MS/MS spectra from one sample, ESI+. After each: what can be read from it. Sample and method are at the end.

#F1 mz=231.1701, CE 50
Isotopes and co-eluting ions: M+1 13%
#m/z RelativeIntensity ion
55.054 165 C4H7+ (C7H16N2O3 lost)
69.070 96 C5H9+ (C6H14N2O3 lost)
70.065 40
72.081 1000 C4H10N+ (C7H13NO3 lost)
86.096 848 C5H12N+ (C6H11NO3 lost)
Result: [M+H]+ of C11H22N2O3; a weak lead is ValylIsoleucine, CCC(C)C(NC(=O)C(N)C(C)C)C(=O)O or something close to it. Likely class: Carboxylic acids and derivatives. It comes off at 16.4 min.

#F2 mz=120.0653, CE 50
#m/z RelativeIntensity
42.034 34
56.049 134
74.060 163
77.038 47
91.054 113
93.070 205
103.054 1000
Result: The ion is C4H10NO3+. The spectrum may be mixed. It comes off at 16.4 min.

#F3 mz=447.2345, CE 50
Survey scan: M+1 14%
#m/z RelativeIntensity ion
84.081 552 C5H10N+
110.071 1000 C5H8N3+
156.077 80 C6H10N3O2+
231.124 200 C12H15N4O+
319.138 80
393.364 73
Result: Likely NCCCCC(N)C(=O)NC(Cc1cnc[nH]1)C(=O)NC(Cc1ccc(O)cc1)C(=O)O or a close isomer (C21H30N6O5, [M+H]+). Likely class: Polypeptides. It comes off at 16.4 min.
Ranked candidates for C21H30N6O5 [M+H]+: NCCCCC(N)C(=O)NC(Cc1cnc[nH]1)C(=O)NC(Cc1ccc(O)cc1)C(=O)O 73%; something else 27%

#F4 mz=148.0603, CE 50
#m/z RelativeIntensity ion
56.050 466 C3H6N+ (C2H4O4 lost)
84.045 942 C4H6NO+ (CH2O2 + H2O lost)
85.084 1000
109.878 307
130.049 384 C5H8NO3+ (H2O lost)
Result: The ion is C5H10NO4+. Likely class: Carboxylic acids and derivatives. Possibly formed in the source. The spectrum may be mixed. It comes off at 16.4 min.

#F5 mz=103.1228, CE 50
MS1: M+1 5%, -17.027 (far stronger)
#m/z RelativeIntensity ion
56.050 150 C3H6N+ (C2H9N lost)
77.038 187
86.096 1000 C5H12N+ (NH3 lost)
86.102 165
Result: [M+H]+ of C5H14N2, probably Cadaverine, NCCCCCN. Likely class: Organonitrogen compounds. It comes off at 16.4 min.
Ranked candidates for C5H14N2 [M+H]+: Cadaverine, NCCCCCN 84%; something else 16%

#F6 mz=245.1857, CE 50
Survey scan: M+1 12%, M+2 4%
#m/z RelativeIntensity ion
69.070 79 C5H9+ (C7H16N2O3 lost)
70.065 365 C4H8N+ (C8H17NO3 lost)
86.096 1000 C5H12N+ (C7H13NO3 lost)
95.901 45
98.060 85 C5H8NO+ (C7H17NO2 lost)
98.096 73 C6H12N+ (C6H13NO3 lost)
120.080 101 C8H10N+ (C4H15NO3 lost)
Result: [M+H]+ of C12H24N2O3; a weak lead is H-Leu-Ile-OH, CCC(C)C(NC(=O)C(N)CC(C)C)C(=O)O or something close to it. Likely class: Carboxylic acids and derivatives. It comes off at 16.4 min.

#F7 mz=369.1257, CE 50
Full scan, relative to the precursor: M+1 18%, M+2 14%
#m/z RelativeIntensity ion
84.081 1000 C5H10N+
94.878 112
132.998 99
179.064 92 C9H11N2S+ (C3H14N2O5S lost)
189.039 118 C8H13OS2+ (C4H12N4O4 lost)
Result: Likely formula C12H24N4O5S2 ([M+H]+, ion C12H25N4O5S2+). This scan alone may not settle the call. It comes off at 16.3 min.
Ranked candidates for C12H24N4O5S2 [M+H]+: NCCCCC(N)C(=O)NC(CSSCC(N)C(=O)O)C(=O)O (in silico) 17%; something else 83%

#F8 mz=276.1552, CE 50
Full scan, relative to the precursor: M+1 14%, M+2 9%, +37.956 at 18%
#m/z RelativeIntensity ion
67.054 74 C5H7+
69.087 69
84.081 1000 C5H10N+ (C6H12N2O5 lost)
129.102 84 C6H13N2O+ (C5H9NO4 lost)
164.017 62
259.943 62
Result: [M+H]+ of C11H21N3O5; a weak lead is lysylglutamic acid, NCCCCC(N)C(=O)NC(CCC(=O)O)C(=O)O or something close to it. It comes off at 16.4 min.
Ranked candidates for C11H21N3O5 [M+H]+: lysylglutamic acid, NCCCCC(N)C(=O)NC(CCC(=O)O)C(=O)O 51%; gamma-Glutamyllysine, NCCCCC(NC(=O)CCC(N)C(=O)O)C(=O)O 3%; something else 46%

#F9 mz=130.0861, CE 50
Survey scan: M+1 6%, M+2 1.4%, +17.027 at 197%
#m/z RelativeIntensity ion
56.050 38
84.044 193 C4H6NO+ (C2H6O lost)
84.081 1000 C5H10N+ (CH2O2 lost)
130.086 240 precursor
Result: [M+H]+ of C6H11NO2; best candidate, uncertain: Pipecolic acid, O=C(O)C1CCCCN1. Likely class: Carboxylic acids and derivatives. It comes off at 16.4 min.
Ranked candidates for C6H11NO2 [M+H]+: Pipecolic acid, O=C(O)C1CCCCN1 70%; something else 30%

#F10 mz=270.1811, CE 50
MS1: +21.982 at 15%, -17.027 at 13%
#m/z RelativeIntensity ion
84.081 1000 C5H10N+ (C8H14N2O3 lost)
112.076 816 C6H10NO+ (C7H14N2O2 lost)
211.145 534
225.159 489 C12H21N2O2+ (CH3NO lost)
228.174 373
Result: The ion is C13H24N3O3+. Likely class: Carboxylic acids and derivatives. This scan alone may not settle the call. It comes off at 16.4 min.

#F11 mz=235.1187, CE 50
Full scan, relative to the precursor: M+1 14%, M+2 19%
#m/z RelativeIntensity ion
70.065 446 C4H8N+ pyrrolinium (proline/pyrrolidine immonium)
82.052 230
110.071 1000 C5H8N3+ histidine immonium
235.119 667 precursor
Result: [M+H]+ of C11H14N4O2, probably Cyclo(his-pro), O=C1C(Cc2cnc[nH]2)N=C(O)C2CCCN12. Likely class: Carboxylic acids and derivatives. It comes off at 16.4 min.
Ranked candidates for C11H14N4O2 [M+H]+: Cyclo(his-pro), O=C1C(Cc2cnc[nH]2)N=C(O)C2CCCN12 85%; something else 15%

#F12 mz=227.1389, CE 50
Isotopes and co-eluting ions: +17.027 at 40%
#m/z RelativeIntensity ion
58.065 1000 C3H8N+ (C8H11NO3 lost)
68.050 503 C4H6N+ (C7H13NO3 lost)
70.065 767 C4H8N+ (C7H11NO3 lost)
84.081 497 C5H10N+ (C6H9NO3 lost)
86.097 445 C5H12N+ (C6H7NO3 lost)
114.054 493 C5H8NO2+ (C6H11NO lost)
142.946 345
153.139 697 C9H17N2+ (C2H2O3 lost)
175.094 380
Result: Likely formula C11H18N2O3 ([M+H]+, ion C11H19N2O3+). It comes off at 16.3 min.

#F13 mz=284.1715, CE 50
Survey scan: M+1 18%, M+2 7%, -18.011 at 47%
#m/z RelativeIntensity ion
52.048 45
83.061 78 C4H7N2+
84.081 154 C5H10N+
110.071 1000 C5H8N3+ (C7H14N2O3 lost)
143.077 49
149.856 51
156.078 111
255.958 53
Result: [M+H]+ of C12H21N5O3; a weak lead is lysylhistidine, NCCCCC(N)C(=O)NC(Cc1cnc[nH]1)C(=O)O or something close to it. Likely class: Carboxylic acids and derivatives. It comes off at 16.4 min.
Ranked candidates for C12H21N5O3 [M+H]+: lysylhistidine, NCCCCC(N)C(=O)NC(Cc1cnc[nH]1)C(=O)O 70%; something else 30%

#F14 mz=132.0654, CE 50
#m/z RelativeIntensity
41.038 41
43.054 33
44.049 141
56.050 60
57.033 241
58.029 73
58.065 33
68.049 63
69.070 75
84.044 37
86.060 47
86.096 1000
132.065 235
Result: The ion is C5H10NO3+. Some main peaks are unassigned, so the spectrum may be mixed. The spectrum may be mixed. It comes off at 16.4 min.

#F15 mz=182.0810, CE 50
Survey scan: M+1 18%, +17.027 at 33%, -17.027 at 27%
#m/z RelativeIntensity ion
51.898 270
91.054 551 C7H7+ benzyl/tropylium
94.969 288
119.049 454 C8H7O+ (CH5NO2 lost)
123.044 440 C7H7O2+ (C2H5NO lost)
136.076 1000 C8H10NO+ tyrosine immonium
Result: [M+H]+ of C9H11NO3, probably Tyrosine, NC(Cc1ccc(O)cc1)C(=O)O. It comes off at 16.4 min.
Ranked candidates for C9H11NO3 [M+H]+: Tyrosine, NC(Cc1ccc(O)cc1)C(=O)O 89%; something else 11%

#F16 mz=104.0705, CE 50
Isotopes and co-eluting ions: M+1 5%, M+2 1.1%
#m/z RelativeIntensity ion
56.049 1000 C3H6N+ (CH4O2 lost)
57.033 52 C3H5O+ (CH5NO lost)
58.065 78 C3H8N+ (CH2O2 lost)
61.011 598
74.060 60 C3H8NO+ (CH2O lost)
86.036 32
104.071 74 precursor
Result: Likely formula C4H9NO2 ([M+H]+, ion C4H10NO2+). It comes off at 16.4 min.
Ranked candidates for C4H9NO2 [M+H]+: (3-aminooxetan-3-yl)methanol, NC1(CO)COC1 11%; something else 89%

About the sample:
Species: Escherichia coli
MS platform: Thermo Orbitrap Exploris 240
Time: 2 h
Strain: clinical isolate
Material: culture supernatant
Treatment: untreated growth control
Sample: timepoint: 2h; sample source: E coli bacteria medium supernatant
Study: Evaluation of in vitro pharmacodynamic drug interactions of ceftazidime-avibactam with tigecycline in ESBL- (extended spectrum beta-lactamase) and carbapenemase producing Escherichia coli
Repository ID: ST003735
